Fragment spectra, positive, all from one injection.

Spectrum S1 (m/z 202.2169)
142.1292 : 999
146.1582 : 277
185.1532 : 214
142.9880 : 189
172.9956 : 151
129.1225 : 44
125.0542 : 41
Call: Ion formula probably C12H28NO+. Much of the strong signal is not assigned to this ion. Retention time: 1590 s.

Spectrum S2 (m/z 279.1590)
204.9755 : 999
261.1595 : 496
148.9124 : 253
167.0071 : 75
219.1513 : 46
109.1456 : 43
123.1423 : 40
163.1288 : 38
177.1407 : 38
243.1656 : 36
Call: Composition C16H23O4+; not identified further. A better scan would help confirm this. Much of the strong signal is not assigned to this ion. Retention time: 1592 s.

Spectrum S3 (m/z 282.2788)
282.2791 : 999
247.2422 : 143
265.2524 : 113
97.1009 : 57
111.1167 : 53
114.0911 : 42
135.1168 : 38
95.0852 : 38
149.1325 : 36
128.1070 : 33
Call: A weak lead: FA 18:1 amide, C18H35NO, [M+H]+. Estimated probability 0.61. Retention time: 1593 s.
Peak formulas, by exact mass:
m/z 282.2791 C18H36NO+ precursor
m/z 265.2524 C18H33O+ (NH3 lost)
m/z 247.2422 C18H31+ (H2O + NH3 lost)
m/z 149.1325 C11H17+ (C7H19NO lost)
m/z 135.1168 C10H15+ (C8H21NO lost)
m/z 128.1070 C7H14NO+ (C11H22 lost)
m/z 114.0911 C6H12NO+ (C12H24 lost)
m/z 111.1167 C8H15+ (C10H21NO lost)
m/z 97.1009 C7H13+ (C11H23NO lost)
m/z 95.0852 C7H11+ (C11H25NO lost)

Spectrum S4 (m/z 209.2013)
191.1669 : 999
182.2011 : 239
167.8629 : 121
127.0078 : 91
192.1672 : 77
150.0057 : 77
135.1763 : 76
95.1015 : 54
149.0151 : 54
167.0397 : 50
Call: Ion formula probably C13H25N2+. Estimated probability 0.67. Retention time: 1595 s.
Peak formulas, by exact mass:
m/z 191.1669 C13H21N+•

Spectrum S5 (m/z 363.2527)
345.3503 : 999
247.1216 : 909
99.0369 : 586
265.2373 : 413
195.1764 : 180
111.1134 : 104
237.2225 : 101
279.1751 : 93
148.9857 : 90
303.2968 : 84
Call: Composition C22H35O4+; not identified further. A better scan would help confirm this. Much of the strong signal is not assigned to this ion. Retention time: 1598 s.

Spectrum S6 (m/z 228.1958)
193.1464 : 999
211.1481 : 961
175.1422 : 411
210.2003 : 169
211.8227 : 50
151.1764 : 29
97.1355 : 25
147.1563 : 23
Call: Composition C13H26NO2+; not identified further. A better scan would help confirm this. Much of the strong signal is not assigned to this ion. Retention time: 1603 s.

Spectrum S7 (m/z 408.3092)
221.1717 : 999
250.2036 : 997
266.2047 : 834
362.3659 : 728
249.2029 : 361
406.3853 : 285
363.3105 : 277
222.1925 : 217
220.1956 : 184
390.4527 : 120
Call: Ion formula probably C24H42NO4+. A better scan would help confirm this. Much of the strong signal is not assigned to this ion. Retention time: 1607 s.

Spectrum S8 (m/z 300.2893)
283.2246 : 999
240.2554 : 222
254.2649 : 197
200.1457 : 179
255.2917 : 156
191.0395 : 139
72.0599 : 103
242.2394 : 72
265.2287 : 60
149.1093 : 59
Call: Ion formula probably C18H38NO2+. Much of the strong signal is not assigned to this ion. Retention time: 1608 s.

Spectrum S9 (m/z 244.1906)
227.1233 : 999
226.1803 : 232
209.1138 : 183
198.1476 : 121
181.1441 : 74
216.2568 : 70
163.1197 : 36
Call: Ion formula probably C13H26NO3+. Much of the strong signal is not assigned to this ion. Retention time: 1612 s.

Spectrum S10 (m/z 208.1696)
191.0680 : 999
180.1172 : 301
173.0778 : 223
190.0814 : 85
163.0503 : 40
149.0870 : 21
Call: Ion formula probably C13H22NO+. Much of the strong signal is not assigned to this ion. Retention time: 1613 s.

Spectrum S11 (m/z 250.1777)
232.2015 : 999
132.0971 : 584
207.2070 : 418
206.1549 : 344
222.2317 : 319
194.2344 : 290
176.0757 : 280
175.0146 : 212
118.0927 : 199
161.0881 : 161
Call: Composition C13H25NNaO2+; not identified further. Another ion of the same compound would help confirm this. Much of the strong signal is not assigned to this ion. Retention time: 1616 s.

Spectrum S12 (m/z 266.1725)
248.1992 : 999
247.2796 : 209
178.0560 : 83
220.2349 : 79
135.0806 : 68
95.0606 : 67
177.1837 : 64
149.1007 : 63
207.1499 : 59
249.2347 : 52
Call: Composition C13H25NNaO3+; not identified further. Another ion of the same compound would help confirm this. Much of the strong signal is not assigned to this ion. Retention time: 1621 s.

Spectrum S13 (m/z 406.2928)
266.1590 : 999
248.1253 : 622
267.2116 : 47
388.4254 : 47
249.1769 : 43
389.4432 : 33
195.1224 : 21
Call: Composition C22H41NNaO4+; not identified further. A better scan would help confirm this. Much of the strong signal is not assigned to this ion. Retention time: 1633 s.

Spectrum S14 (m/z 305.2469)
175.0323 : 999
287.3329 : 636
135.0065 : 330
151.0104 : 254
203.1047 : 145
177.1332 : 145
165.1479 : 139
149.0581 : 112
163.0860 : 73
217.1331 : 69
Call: Composition C20H33O2+; not identified further. A better scan would help confirm this. Much of the strong signal is not assigned to this ion. Retention time: 1635 s.

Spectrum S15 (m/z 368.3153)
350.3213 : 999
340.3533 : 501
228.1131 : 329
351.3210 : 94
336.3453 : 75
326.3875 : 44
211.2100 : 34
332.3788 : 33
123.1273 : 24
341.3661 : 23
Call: Composition C22H42NO3+; not identified further. A better scan would help confirm this. Much of the strong signal is not assigned to this ion. Retention time: 1640 s.

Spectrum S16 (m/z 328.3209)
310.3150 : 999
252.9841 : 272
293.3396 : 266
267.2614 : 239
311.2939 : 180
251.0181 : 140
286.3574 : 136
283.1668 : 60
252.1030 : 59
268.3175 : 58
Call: Composition C20H42NO2+; not identified further. Retention time: 1641 s.

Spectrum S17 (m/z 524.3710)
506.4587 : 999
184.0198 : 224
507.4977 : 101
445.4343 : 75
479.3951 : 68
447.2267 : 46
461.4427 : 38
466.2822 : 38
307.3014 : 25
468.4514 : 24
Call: Composition C26H55NO7P+; not identified further. A better scan would help confirm this. Much of the strong signal is not assigned to this ion. Retention time: 1644 s.

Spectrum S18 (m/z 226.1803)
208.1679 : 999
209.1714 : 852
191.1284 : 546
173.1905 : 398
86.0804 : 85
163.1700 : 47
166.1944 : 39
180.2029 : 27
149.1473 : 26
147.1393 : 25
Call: Ion formula probably C13H24NO2+. Much of the strong signal is not assigned to this ion. Retention time: 1648 s.

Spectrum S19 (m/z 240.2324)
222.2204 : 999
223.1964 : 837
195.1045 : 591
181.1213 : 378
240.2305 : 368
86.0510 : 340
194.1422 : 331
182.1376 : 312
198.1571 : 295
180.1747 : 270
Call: Likely formula C15H29NO ([M+H]+, ion C15H30NO+). Much of the strong signal is not assigned to this ion. Retention time: 1653 s.

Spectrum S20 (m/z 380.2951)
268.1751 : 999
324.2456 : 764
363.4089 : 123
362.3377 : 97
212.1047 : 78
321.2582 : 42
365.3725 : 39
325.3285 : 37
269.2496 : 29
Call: Composition C26H38NO+; not identified further. A better scan would help confirm this. Retention time: 1655 s.

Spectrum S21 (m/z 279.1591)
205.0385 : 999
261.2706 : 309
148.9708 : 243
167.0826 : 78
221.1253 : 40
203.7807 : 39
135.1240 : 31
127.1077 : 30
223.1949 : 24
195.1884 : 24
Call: Composition C16H23O4+; not identified further. A better scan would help confirm this. Much of the strong signal is not assigned to this ion. Retention time: 1658 s.

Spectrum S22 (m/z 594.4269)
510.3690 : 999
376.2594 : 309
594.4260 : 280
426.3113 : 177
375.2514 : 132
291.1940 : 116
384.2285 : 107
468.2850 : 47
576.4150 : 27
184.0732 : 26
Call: Ranked ion formulas (unconfirmed): C36H56N3O4+, score 0.49. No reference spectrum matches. Retention time: 1663 s.

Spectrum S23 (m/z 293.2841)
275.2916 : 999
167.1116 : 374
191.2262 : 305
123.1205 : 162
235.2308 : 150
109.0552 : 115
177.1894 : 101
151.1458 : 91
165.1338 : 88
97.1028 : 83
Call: Composition C20H37O+; not identified further. A better scan would help confirm this. Much of the strong signal is not assigned to this ion. Retention time: 1667 s.

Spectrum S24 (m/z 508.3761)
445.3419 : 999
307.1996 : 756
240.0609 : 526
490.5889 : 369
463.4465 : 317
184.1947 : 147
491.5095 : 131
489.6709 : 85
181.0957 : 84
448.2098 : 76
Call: Ion formula probably C26H55NO6P+. Retention time: 1668 s.

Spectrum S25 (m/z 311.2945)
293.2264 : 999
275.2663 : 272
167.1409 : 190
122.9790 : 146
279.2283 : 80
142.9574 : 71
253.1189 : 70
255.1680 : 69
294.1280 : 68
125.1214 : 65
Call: Ion formula probably C20H39O2+. A better scan would help confirm this. Much of the strong signal is not assigned to this ion. Retention time: 1671 s.

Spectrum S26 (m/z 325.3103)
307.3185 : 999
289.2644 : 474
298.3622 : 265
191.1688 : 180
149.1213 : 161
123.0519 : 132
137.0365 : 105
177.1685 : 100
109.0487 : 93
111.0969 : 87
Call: Composition C21H41O2+; not identified further. A better scan would help confirm this. Much of the strong signal is not assigned to this ion. Retention time: 1678 s.

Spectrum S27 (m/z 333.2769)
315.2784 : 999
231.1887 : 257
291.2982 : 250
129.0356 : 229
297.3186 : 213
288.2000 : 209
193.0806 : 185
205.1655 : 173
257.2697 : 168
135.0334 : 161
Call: Ion formula probably C20H38NaO2+. Another ion of the same compound would help confirm this. Much of the strong signal is not assigned to this ion. Retention time: 1680 s.

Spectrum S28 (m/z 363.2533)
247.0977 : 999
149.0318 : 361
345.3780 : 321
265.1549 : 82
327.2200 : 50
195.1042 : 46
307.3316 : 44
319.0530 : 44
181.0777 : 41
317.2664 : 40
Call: Ion formula probably C22H35O4+. A better scan would help confirm this. Much of the strong signal is not assigned to this ion. Retention time: 1682 s.

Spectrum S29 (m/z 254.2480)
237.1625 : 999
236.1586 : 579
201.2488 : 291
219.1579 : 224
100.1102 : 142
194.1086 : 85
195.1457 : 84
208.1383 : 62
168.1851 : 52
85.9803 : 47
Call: Composition C16H32NO+; not identified further. A better scan would help confirm this. Much of the strong signal is not assigned to this ion. Retention time: 1688 s.

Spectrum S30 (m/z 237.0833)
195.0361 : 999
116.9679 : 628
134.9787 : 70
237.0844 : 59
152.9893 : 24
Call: Reads as calcium adduct ion (CaC8H21O3S+). Estimated probability 0.93. Retention time: 1694 s.

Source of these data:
Source: Homo sapiens
MS platform: LTQ Orbitrap Velos
This injection: treatment: mock infection (no virus); method: lipidomics LC-MS/MS, positive mode, HSS T3, LTQ Orbitrap Velos; material: primary lung fibroblasts; time: 36 h
Project: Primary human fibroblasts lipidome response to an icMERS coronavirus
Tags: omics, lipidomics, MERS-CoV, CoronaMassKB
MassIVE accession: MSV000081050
